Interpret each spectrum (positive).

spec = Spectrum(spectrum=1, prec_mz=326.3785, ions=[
    (186.222,0.359,"C12H28N+"),
    (187.224,0.055),
    (326.378,1.000,"C22H48N+ precursor")
])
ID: Didecyl-dimethylammonium, CCCCCCCCCC[N+](C)(C)CCCCCCCCCC or a close isomer (C22H48N, [M]+). Class: Organonitrogen compounds. Estimated probability 0.96. RT = 14.0 min.
Chance of each structure for C22H48N [M]+: 0.96 Didecyl-dimethylammonium, CCCCCCCCCC[N+](C)(C)CCCCCCCCCC; 0.04 other

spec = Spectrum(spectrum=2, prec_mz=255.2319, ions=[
    (69.069,0.585,"C5H9+"),
    (81.070,0.567,"C6H9+"),
    (83.085,0.798,"C6H11+"),
    (88.076,0.696),
    (93.071,0.570),
    (97.101,0.601,"C7H13+"),
    (102.091,0.569),
    (135.116,0.495),
    (219.210,1.000,"C16H27+ loss of 2 H2O"),
    (237.222,0.543)
])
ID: Ion C16H31O2+, likely [M+H]+ of C16H30O2; structure open. Estimated probability 0.80. RT = 14.5 min.
Chance of each structure for C16H30O2 [M+H]+: 0.08 5-hexadecanolide, CCCCCCCCCCCC1CCCC(=O)O1; 0.04 5-Dodecyldihydro-2(3H)-furanone, CCCCCCCCCCCCC1CCC(=O)O1; 0.03 6-isopentyl-9-methyl-5-decenoic acid, CC(C)CCC(=CCCCC(=O)O)CCC(C)C; 0.85 other

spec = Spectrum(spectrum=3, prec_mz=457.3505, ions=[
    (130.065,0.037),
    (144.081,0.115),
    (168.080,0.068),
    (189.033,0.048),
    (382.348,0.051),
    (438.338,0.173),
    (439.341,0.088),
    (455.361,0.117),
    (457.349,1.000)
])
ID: Precursor loses H2O to 439.341. By mass alone: 144.081 C10H10N+, 130.065 C9H8N+. Possible markers: 130.065 (indole methylene). RT = 14.6 min

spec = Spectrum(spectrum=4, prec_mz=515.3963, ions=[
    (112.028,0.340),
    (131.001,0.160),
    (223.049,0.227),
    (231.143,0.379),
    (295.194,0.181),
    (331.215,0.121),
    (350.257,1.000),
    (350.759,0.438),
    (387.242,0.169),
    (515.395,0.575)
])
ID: Not annotated. RT = 14.6 min

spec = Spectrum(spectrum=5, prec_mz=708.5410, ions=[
    (95.086,0.053,"C7H11+"),
    (126.056,0.061,"C6H8NO2+"),
    (144.065,0.053,"C6H10NO3+"),
    (162.076,0.272,"C6H12NO4+"),
    (180.087,0.596,"C6H14NO5+"),
    (204.087,0.063,"C8H14NO5+"),
    (222.096,0.238,"C8H16NO6+"),
    (690.530,0.134,"C41H72NO7+ loss of H2O"),
    (708.540,1.000,"C41H74NO8+ precursor")
])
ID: Tentatively Bacteriohopanetetrol carbapseudopentose ether, CC(CCC(O)C(O)C(O)COC1C(N)C(O)C(O)C1(O)CO)C1CCC2(C)C1CCC1(C)C2CCC2C3(C)CCCC(C)(C)C3CCC21C (C41H73NO8, [M+H]+). Estimated probability 0.66. RT = 15.1 min.
Chance of each structure for C41H73NO8 [M+H]+: 0.66 Bacteriohopanetetrol carbapseudopentose ether, CC(CCC(O)C(O)C(O)COC1C(N)C(O)C(O)C1(O)CO)C1CCC2(C)C1CCC1(C)C2CCC2C3(C)CCCC(C)(C)C3CCC21C; 0.04 Bacteriohopanetetrol glucosamine, CC(CCC(O)C(O)C(O)COC1OC(CO)C(O)C(O)C1N)C1CCC2(C)C1CCC1(C)C2CCC2C3(C)CCCC(C)(C)C3CCC21C; 0.30 other

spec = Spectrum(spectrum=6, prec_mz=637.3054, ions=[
    (147.117,0.223,"C11H15+"),
    (239.047,0.130,"C11H12O4P+"),
    (337.024,0.839,"C11H15O8P2+"),
    (338.028,0.096),
    (393.087,0.674,"C15H23O8P2+"),
    (469.118,0.113,"C21H27O8P2+"),
    (525.180,0.250,"C25H35O8P2+"),
    (581.243,0.322,"C29H43O8P2+ loss of C4H8"),
    (582.246,0.097),
    (637.305,1.000,"C33H51O8P2+ precursor")
])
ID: Tentative composition C33H51O8P2+. Estimated probability 0.58. RT = 15.6 min.
Chance of each structure for C33H50O8P2 [M+H]+: 0.47 CC(C)(C)c1ccc(OP2(=O)OCC3(CO2)COP(=O)(Oc2ccc(C(C)(C)C)cc2C(C)(C)C)OC3)c(C(C)(C)C)c1; 0.53 other

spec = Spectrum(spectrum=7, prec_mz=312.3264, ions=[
    (71.049,0.021,"C4H7O+"),
    (71.086,0.014),
    (85.101,0.015),
    (88.076,0.442,"C4H10NO+"),
    (312.326,1.000,"C20H42NO+ precursor")
])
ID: Ion C20H42NO+, likely [M+H]+ of C20H41NO; structure open. Estimated probability 0.82. RT = 17.0 min.
Chance of each structure for C20H41NO [M+H]+: 0.12 4-hexadecylmorpholine, CCCCCCCCCCCCCCCCN1CCOCC1; 0.88 other

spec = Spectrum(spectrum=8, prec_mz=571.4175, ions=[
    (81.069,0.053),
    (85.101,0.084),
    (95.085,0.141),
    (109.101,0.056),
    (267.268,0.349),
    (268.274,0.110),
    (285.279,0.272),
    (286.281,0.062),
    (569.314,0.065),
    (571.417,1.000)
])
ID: By mass alone: 95.085 C7H11+, 85.101 C6H13+, 81.069 C6H9+. RT = 17.2 min

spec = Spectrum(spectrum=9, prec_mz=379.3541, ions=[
    (211.168,0.056,"C9H19N6+"),
    (267.230,0.300,"C13H27N6+"),
    (268.231,0.049),
    (295.263,0.060),
    (323.292,0.455,"C17H35N6+ loss of C4H8"),
    (324.297,0.091),
    (351.324,0.107,"C19H39N6+ loss of C2H4"),
    (379.354,1.000,"C21H43N6+ precursor")
])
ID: Ion C21H43N6+, likely [M+H]+ of C21H42N6; structure open. Estimated probability 0.86. RT = 17.3 min.
Chance of each structure for C21H42N6 [M+H]+: 0.17 CCCCN(CC)c1nc(N(CC)CC)nc(N(CCCC)CCCC)n1 (in silico); 0.07 CCCCN(CCCC)c1nc(N(CC)CC)nc(N(CCC)CCC)n1; 0.76 other

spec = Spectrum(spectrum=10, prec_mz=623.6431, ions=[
    (312.327,1.000,"C20H42NO+"),
    (313.330,0.223),
    (540.010,0.040),
    (622.029,0.264)
])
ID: Tentative composition C40H83N2O2+. Estimated probability 0.79. RT = 17.6 min

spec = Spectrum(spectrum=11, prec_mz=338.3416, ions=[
    (69.070,0.077,"C5H9+"),
    (81.070,0.078,"C6H9+"),
    (83.085,0.164,"C6H11+"),
    (95.085,0.097,"C7H11+"),
    (97.101,0.146,"C7H13+"),
    (100.075,0.079,"C5H10NO+"),
    (114.091,0.066,"C6H12NO+"),
    (303.305,0.082,"C22H39+ loss of H2O + NH3"),
    (321.315,0.178,"C22H41O+ loss of NH3"),
    (338.341,1.000,"C22H44NO+ precursor")
])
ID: Ion C22H44NO+, likely [M+H]+ of C22H43NO; structure open. Estimated probability 0.96. RT = 17.7 min

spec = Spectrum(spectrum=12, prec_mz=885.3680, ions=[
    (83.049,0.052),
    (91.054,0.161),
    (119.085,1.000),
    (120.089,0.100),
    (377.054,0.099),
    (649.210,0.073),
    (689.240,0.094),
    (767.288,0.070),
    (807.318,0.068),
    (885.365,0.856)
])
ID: By mass alone: 119.085 C9H11+, 91.054 C7H7+, 83.049 C5H7O+. Possible markers: 91.054 (benzyl or tropylium). RT = 17.8 min

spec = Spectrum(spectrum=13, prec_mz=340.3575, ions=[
    (88.075,0.065,"C4H10NO+"),
    (95.085,0.035,"C7H11+"),
    (102.091,0.055,"C5H12NO+"),
    (284.295,0.250,"C18H38NO+ loss of C4H8"),
    (285.299,0.061),
    (338.340,0.086),
    (340.358,1.000,"C22H46NO+ precursor")
])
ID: Ion C22H46NO+, likely [M+H]+ of C22H45NO; structure open. Estimated probability 0.98. RT = 18.1 min.
Chance of each structure for C22H45NO [M+H]+: 0.23 N-butyloctadecanamide, CCCCCCCCCCCCCCCCCC(=O)NCCCC; 0.77 other

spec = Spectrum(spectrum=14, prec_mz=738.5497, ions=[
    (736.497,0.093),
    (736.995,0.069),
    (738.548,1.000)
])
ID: The ion is C40H77NNaO9+. This ion alone may not settle the call. RT = 18.7 min

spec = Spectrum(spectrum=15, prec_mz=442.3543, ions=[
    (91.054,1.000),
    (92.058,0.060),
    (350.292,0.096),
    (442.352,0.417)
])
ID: By mass alone: 91.054 C7H7+. Possible markers: 91.054 (benzyl or tropylium). Tentative formulas, best first: C25H48NO5+, score 0.11. RT = 19.0 min

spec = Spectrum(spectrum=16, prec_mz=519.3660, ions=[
    (195.063,0.058,"C8H12NaO4+"),
    (237.111,0.112,"C11H18NaO4+"),
    (270.244,0.072),
    (517.330,0.056),
    (519.365,1.000,"C29H52NaO6+ precursor")
])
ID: Tentative composition C29H52NaO6+. This scan alone may not settle the call. Estimated probability 0.75. RT = 19.2 min

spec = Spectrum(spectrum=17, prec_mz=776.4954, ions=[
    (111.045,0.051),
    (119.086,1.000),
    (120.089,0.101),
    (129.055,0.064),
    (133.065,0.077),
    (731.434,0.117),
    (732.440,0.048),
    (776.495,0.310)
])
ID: By mass alone: 129.055 C6H9O3+, 119.086 C9H11+. RT = 19.3 min

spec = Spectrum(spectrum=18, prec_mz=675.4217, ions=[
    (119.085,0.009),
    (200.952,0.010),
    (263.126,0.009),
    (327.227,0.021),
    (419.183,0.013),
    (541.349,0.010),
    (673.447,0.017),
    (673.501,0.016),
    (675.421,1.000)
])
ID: Tentative composition C40H60NaO7+. This ion alone may not settle the call. RT = 19.3 min

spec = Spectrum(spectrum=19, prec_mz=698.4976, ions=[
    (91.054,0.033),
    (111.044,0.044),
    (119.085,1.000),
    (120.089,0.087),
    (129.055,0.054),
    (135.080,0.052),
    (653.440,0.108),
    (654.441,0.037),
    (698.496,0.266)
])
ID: Precursor loses C2H7N to 653.440. By mass alone: 135.080 C9H11O+, 129.055 C6H9O3+, 119.085 C9H11+. Tentative formulas, best first: C42H68NO7+, score 0.14. RT = 19.3 min

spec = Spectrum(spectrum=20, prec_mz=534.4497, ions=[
    (270.243,0.145,"C16H32NO2+"),
    (271.246,0.021),
    (279.232,0.012,"C18H31O2+"),
    (292.225,0.070,"C16H31NNaO2+"),
    (293.226,0.009),
    (534.449,1.000,"C31H61NNaO4+ precursor")
])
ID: Ion C31H61NNaO4+, likely [M+Na]+ of C31H61NO4; structure open. This ion alone may not settle the call. Estimated probability 0.77. RT = 19.5 min

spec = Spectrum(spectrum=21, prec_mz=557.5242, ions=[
    (74.060,0.052,"C3H8NO+"),
    (92.071,0.139,"C3H10NO2+"),
    (270.243,1.000,"C16H32NO2+"),
    (271.246,0.158),
    (288.253,0.079,"C16H34NO3+"),
    (512.466,0.432,"C31H62NO4+ loss of C2H7N"),
    (513.470,0.119),
    (555.438,0.053)
])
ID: Tentative composition C33H69N2O4+. Estimated probability 0.73. RT = 19.6 min

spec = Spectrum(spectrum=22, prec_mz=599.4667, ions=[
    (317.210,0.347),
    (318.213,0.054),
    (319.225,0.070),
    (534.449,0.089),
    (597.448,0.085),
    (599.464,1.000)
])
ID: The ion is C38H63O5+. RT = 19.6 min

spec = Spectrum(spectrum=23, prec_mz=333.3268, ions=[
    (122.084,0.055,"C7H10N2+•"),
    (123.092,0.524,"C7H11N2+"),
    (333.327,1.000,"C22H41N2+ precursor")
])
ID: Tentative composition C22H41N2+. Estimated probability 0.74. RT = 19.8 min.
Chance of each structure for C22H41N2 [M]+: 0.26 N,N-dimethyl-1-pentadecylpyridin-1-ium-4-amine, CCCCCCCCCCCCCCC[n+]1ccc(N(C)C)cc1; 0.74 other

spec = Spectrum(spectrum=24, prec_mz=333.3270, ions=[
    (122.084,0.049),
    (123.092,0.557,"C7H11N2+"),
    (124.096,0.051),
    (333.327,1.000,"C22H41N2+ precursor")
])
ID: Tentative composition C22H41N2+. Estimated probability 0.74. RT = 19.8 min.
Chance of each structure for C22H41N2 [M]+: 0.26 N,N-dimethyl-1-pentadecylpyridin-1-ium-4-amine, CCCCCCCCCCCCCCC[n+]1ccc(N(C)C)cc1; 0.74 other

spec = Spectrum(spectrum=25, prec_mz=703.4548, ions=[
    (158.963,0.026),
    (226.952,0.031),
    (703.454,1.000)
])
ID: Tentative composition C42H64NaO7+. This ion alone may not settle the call. RT = 20.0 min

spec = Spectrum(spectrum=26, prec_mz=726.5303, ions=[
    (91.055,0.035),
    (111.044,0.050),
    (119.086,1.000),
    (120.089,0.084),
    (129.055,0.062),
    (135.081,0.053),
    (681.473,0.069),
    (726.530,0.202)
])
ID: By mass alone: 135.081 C9H11O+, 129.055 C6H9O3+, 119.086 C9H11+, 111.044 C6H7O2+. RT = 20.1 min

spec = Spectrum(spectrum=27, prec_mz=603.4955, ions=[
    (319.224,0.018),
    (321.240,0.523,"C18H34NaO3+"),
    (322.244,0.095),
    (323.253,0.026),
    (601.480,0.075),
    (603.495,1.000,"C36H68NaO5+ precursor")
])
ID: Ion C36H68NaO5+, likely [M+Na]+ of C36H68O5; structure open. Estimated probability 0.86. RT = 20.4 min.
Chance of each structure for C36H68O5 [M+Na]+: 0.25 12-[(Z,12R)-12-hydroxyoctadec-9-enoyl]oxyoctadecanoic acid, CCCCCCC(O)CC=CCCCCCCCC(=O)OC(CCCCCC)CCCCCCCCCCC(=O)O; 0.07 [(Z,12R)-12-hydroxyoctadec-9-enoyl] 12-hydroxyoctadecanoate, CCCCCCC(O)CC=CCCCCCCCC(=O)OC(=O)CCCCCCCCCCC(O)CCCCCC; 0.68 other

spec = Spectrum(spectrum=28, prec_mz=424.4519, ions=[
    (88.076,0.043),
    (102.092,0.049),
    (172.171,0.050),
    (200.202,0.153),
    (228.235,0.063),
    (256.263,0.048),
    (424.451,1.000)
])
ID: The ion is C28H58NO+. This scan alone may not settle the call. RT = 21.3 min

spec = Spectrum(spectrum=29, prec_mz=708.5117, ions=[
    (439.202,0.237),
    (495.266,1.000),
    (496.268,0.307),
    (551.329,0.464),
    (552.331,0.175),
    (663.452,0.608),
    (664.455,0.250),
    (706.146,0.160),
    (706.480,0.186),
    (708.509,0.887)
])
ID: Tentative formulas, best first: C44H71NO4P+, score 0.12. RT = 22.3 min

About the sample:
Organism or sample type: Burkholderia cenocepacia
Instrument: impact II
Preparation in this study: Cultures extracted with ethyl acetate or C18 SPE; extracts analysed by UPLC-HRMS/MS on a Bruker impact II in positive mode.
Genotype: wild type
Strain: K56-2
Method: positive mode, impact II
Medium: synthetic CF sputum medium (SCFM2)
Title: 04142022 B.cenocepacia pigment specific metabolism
